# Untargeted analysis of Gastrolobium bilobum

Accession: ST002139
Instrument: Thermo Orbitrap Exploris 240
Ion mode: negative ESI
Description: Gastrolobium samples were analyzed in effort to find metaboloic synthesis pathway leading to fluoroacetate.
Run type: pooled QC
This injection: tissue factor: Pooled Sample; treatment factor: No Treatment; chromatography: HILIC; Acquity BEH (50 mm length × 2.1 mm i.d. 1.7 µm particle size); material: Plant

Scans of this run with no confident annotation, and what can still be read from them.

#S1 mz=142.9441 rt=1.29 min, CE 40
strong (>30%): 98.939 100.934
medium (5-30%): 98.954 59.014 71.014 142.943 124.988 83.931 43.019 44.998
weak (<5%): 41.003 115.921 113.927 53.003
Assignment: Losses from the precursor: C2H2O to 100.934. The spectrum may be mixed.

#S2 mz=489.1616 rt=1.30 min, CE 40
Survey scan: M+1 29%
strong (>30%): 87.009 [C3H3O3-] 202.079
weak (<5%): 203.083
Assignment: Tentative composition C21H29O13-.

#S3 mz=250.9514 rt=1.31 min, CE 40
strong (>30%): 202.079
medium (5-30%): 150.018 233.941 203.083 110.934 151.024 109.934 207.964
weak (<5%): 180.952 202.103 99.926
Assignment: Reads as inorganic or metal-containing ion. This scan alone may not settle the call.

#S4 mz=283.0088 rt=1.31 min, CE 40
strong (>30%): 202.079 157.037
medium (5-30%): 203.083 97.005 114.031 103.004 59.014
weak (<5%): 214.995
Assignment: By mass alone: 103.004 C3H3O4-, 59.014 C2H3O2-.

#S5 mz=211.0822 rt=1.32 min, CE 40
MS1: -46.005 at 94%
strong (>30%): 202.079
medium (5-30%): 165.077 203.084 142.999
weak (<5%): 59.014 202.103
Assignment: Tentative composition C7H15O7-. Some main peaks are unassigned, so the spectrum may be mixed.

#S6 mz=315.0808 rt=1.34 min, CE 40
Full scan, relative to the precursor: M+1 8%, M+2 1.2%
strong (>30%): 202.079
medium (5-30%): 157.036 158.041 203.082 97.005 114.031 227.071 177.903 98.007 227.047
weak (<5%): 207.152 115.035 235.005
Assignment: Ion formula C8H11N8O6-; adduct and structure open. This scan alone may not settle the call. Some main peaks are unassigned, so the spectrum may be mixed.

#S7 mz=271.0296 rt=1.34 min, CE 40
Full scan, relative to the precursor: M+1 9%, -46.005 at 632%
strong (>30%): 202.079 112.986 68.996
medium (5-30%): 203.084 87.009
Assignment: Ion formula C6H6F3N4O5-; adduct and structure open. Another ion of the same compound would help confirm this. Some main peaks are unassigned, so the spectrum may be mixed.

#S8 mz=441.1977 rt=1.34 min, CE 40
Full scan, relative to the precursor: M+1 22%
strong (>30%): 202.079 395.193 [C17H31O10- (loss of CH2O2)]
medium (5-30%): 249.134 [C11H21O6- (loss of C7H12O6)] 203.082 59.014 [C2H3O2-] 101.025 [C4H5O3-]
weak (<5%): 57.035 [C3H5O-] 71.014 [C3H3O2-] 85.029 227.047 61.989
Assignment: Tentative composition C18H33O12-.

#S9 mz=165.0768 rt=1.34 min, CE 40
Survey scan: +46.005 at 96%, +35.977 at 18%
strong (>30%): 59.014 [C2H3O2- (loss of C4H10O3)] 165.077 [C6H13O5- precursor] 121.030 101.025 [C4H5O3- (loss of C2H8O2)] 73.030 [C3H5O2- (loss of C3H8O3)] 85.030 [C4H5O2- (loss of C2H8O3)] 71.014 [C3H3O2- (loss of C3H10O3)] 44.998 [CHO2- (loss of C5H12O3)]
medium (5-30%): 89.024 [C3H5O3- (loss of C3H8O2)] 103.040 [C4H7O3- (*C(O)C(O)C(C)O)] 93.035 [C6H5O- (loss of H8O4)] 78.059
Assignment: Likely Fucitol, CC(O)C(O)C(O)C(O)CO (C6H14O5, [M-H]-). Likely class: Organooxygen compounds.
Structure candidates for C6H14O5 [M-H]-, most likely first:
- Fucitol, CC(O)C(O)C(O)C(O)CO: 70%
- other: 30%

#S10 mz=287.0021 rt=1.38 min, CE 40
strong (>30%): 202.079 112.986 [C2H2NaO4- (loss of C6H6O6)] 125.025 [C6H5O3- (loss of C2H3NaO7)] 68.996 [CH2NaO2-]
medium (5-30%): 203.082 232.925
Assignment: Ion formula C8H8NaO10-; adduct and structure open. Another ion of the same compound would help confirm this. The spectrum may be mixed.

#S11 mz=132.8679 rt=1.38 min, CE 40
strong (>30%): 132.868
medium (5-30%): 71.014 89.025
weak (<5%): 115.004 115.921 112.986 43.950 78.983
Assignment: No confident match or formula. The spectrum may be mixed.

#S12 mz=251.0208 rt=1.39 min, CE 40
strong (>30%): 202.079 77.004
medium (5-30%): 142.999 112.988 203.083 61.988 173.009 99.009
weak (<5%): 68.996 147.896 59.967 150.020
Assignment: By mass alone: 173.009 C6H5O6-, 142.999 C5H3O5-, 99.009 C4H3O3-.

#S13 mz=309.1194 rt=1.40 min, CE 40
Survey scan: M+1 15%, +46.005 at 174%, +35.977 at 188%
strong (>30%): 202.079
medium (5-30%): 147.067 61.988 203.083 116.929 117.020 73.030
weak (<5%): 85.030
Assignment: Losses from the precursor: C6H10O5 to 147.067. By mass alone: 147.067 C6H11O4-, 117.020 C4H5O4-, 73.030 C3H5O2-.

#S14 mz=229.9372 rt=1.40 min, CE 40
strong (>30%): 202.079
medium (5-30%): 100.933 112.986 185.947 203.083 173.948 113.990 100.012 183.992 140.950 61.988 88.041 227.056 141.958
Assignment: Unassigned. The spectrum may be mixed.

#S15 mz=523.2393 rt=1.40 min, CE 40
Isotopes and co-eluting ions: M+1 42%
strong (>30%): 477.234 [C22H37O11- (loss of CH2O2)] 202.079
medium (5-30%): 203.083 116.928 331.176 [C16H27O7- (loss of C7H12O6)] 101.024 [C4H5O3-] 71.014 [C3H3O2-] 161.046 [C6H9O5-] 59.014 [C2H3O2-] 523.240 [C23H39O13- precursor] 85.030 [C4H5O2-] 113.025 [C5H5O3-] 61.988 73.030 [C3H5O2-]
Assignment: Tentative composition C23H39O13-.

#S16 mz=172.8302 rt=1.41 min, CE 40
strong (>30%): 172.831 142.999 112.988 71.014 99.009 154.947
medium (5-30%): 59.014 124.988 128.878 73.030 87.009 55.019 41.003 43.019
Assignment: Not annotated. The spectrum may be mixed.

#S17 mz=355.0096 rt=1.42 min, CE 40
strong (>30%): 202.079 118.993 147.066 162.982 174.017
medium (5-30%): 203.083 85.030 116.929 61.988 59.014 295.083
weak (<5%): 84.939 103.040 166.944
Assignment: By mass alone: 147.066 C6H11O4-, 85.030 C4H5O2-, 59.014 C2H3O2-. The spectrum may be mixed.

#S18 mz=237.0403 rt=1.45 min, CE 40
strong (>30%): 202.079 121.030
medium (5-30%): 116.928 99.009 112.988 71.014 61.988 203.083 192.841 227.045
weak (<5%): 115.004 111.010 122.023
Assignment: Tentative composition C11H9O6-. Some main peaks are unassigned, so the spectrum may be mixed. The spectrum may be mixed.

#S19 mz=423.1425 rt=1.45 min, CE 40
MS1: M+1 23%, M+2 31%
strong (>30%): 202.079 387.167 [C18H27O9- (loss of HCl)]
medium (5-30%): 59.014 [C2H3O2-] 203.083 89.025 [C3H5O3-] 207.103 [C12H15O3-] 94.981 71.014 [C3H3O2-]
weak (<5%): 163.113 [C11H15O-] 217.875 217.849 261.226 156.882 358.209
Assignment: Tentative composition C18H28ClO9-. Another ion of the same compound would help confirm this.

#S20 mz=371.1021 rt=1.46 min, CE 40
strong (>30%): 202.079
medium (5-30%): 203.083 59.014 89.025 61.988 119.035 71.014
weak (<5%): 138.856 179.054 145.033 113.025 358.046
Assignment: By mass alone: 119.035 C4H7O4-, 89.025 C3H5O3-, 71.014 C3H3O2-, 59.014 C2H3O2-.

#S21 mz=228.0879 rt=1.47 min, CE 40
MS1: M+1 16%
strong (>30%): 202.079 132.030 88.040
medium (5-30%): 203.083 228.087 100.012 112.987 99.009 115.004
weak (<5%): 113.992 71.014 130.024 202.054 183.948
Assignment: By mass alone: 115.004 C4H3O4-, 99.009 C4H3O3-, 88.040 C3H6NO2-.

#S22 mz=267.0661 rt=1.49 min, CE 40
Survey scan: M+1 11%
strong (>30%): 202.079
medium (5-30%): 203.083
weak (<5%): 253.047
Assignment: Ion formula C16H11O4-; adduct and structure open. This scan alone may not settle the call.

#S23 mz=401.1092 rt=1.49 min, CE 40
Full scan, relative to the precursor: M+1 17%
strong (>30%): 202.079
medium (5-30%): 193.051 [C10H9O4-] 203.082 134.038 [C8H6O2-•] 149.061 [C9H9O2-]
weak (<5%): 202.103
Assignment: Tentatively Feruloyl Hexoside, COc1cc(C=CC(=O)OC2OC(CO)C(O)C(O)C2O)ccc1O or a related isomer (C16H20O9, [M+HCOO]-).
Structure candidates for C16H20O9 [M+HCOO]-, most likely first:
- Feruloyl Hexoside, COc1cc(C=CC(=O)OC2OC(CO)C(O)C(O)C2O)ccc1O: 36%
- COc1cc(C=CC(=O)O)ccc1OC1OC(CO)C(O)C(O)C1O: 3%
- other: 61%

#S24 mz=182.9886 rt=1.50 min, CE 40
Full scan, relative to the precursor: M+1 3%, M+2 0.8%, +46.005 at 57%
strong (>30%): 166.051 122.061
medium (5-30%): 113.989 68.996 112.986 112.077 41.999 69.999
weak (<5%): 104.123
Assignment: Tentative composition C3HF6O2-. Some main peaks are unassigned, so the spectrum may be mixed.

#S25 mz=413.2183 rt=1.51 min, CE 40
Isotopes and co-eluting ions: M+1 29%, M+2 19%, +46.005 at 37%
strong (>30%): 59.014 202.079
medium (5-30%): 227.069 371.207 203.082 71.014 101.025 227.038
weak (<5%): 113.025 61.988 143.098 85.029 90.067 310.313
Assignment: Losses from the precursor: C2H2O to 371.207. By mass alone: 101.025 C4H5O3-, 71.014 C3H3O2-, 59.014 C2H3O2-.

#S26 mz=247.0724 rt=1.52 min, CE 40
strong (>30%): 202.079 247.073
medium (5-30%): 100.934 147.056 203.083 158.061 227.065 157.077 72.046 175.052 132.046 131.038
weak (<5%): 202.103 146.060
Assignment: By mass alone: 157.077 C10H9N2-, 72.046 C3H6NO-.

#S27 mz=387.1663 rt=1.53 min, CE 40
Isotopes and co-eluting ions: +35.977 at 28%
strong (>30%): 387.167 [C18H27O9- precursor] 202.079 59.014 [C2H3O2-]
medium (5-30%): 203.083 89.025 [C3H5O3-] 163.113 [C11H15O-] 71.014 [C3H3O2-] 207.103 [C12H15O3- (loss of C6H12O6)] 101.025 [C4H5O3-]
weak (<5%): 119.035 [C4H7O4-] 116.929 148.101 151.026 202.103
Assignment: Tentatively 12:4+3O fatty acyl hexoside, O=C(O)CC1CCC(=O)C1CC=CCCOC1OC(CO)C(O)C(O)C1O or a related isomer (C18H28O9, [M-H]-).
Structure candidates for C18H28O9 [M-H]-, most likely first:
- 12:4+3O fatty acyl hexoside, O=C(O)CC1CCC(=O)C1CC=CCCOC1OC(CO)C(O)C(O)C1O: 29%
- CC=CC(CC1C(=O)CCC1CC(=O)O)OC1OC(CO)C(O)C(O)C1O: 10%
- O=C(O)CC1CCC(=O)C1CC=CCCOC1C(CO)OC(O)C(O)C1O: 9%
- beta-Glucopyranosyl-11-hydroxyjasmonic acid, CC(C=CCC1C(=O)CCC1CC(=O)O)OC1OC(CO)C(O)C(O)C1O: 9%
- O=C(O)CC1CCC(=O)C1CCC=CCOC1OC(CO)C(O)C(O)C1O: 5%
- other: 38%

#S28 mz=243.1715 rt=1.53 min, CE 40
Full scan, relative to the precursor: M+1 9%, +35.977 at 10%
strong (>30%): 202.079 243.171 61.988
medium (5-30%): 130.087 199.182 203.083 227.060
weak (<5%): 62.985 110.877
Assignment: Losses from the precursor: CO2 to 199.182. By mass alone: 130.087 C6H12NO2-.

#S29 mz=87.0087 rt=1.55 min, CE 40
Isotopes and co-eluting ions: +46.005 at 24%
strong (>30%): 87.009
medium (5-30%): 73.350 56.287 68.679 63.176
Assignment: Tentative composition C3H3O3-. May be an in-source fragment.
